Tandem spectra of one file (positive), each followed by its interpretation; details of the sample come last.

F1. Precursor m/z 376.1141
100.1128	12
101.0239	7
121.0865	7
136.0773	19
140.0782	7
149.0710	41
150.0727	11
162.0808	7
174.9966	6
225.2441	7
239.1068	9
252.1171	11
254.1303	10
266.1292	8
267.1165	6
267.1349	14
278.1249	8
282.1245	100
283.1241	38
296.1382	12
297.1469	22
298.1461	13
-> Ranked ion formulas (unconfirmed): C15H20F2N3O4S+ 0.60. The first would be C15H19F2N3O4S as [M+H]+. Under C15H20F2N3O4S+: main product ions: 296.1382 C14H19FN3O3+, 283.1241 C14H17F2N2O2+, 267.1349 C13H19N2O4+, 136.0773 C5H11FNO2+, 121.0865 C5H13O3+, 101.0239 C4H5O3+, 100.1128 C6H14N+. It comes off at 4.2 min.

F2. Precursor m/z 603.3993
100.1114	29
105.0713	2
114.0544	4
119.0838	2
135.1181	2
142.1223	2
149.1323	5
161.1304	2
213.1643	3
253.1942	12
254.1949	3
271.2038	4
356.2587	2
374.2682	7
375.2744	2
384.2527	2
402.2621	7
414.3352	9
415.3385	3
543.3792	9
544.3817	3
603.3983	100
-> Precursor loses C2H4O2 to 543.3792. Low-mass fragments fit 149.1323 C11H17+, 135.1181 C10H15+, 100.1114 C6H14N+. It comes off at 4.2 min.

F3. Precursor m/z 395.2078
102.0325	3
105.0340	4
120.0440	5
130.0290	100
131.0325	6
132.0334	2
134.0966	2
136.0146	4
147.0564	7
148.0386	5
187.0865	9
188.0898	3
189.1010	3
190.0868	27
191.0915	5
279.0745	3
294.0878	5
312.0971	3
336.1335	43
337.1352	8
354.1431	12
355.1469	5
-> Precursor loses C3H9N to 336.1335. Ranked ion formulas (unconfirmed): C22H27N4O3+ 0.30. It comes off at 4.3 min.

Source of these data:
MS platform: maXis
Dose: 5uM
Method: maXis, positive mode
Run type: standard
Material: 137 standards mixture
Project: 137 Standards maXis No Background Positive
Accession: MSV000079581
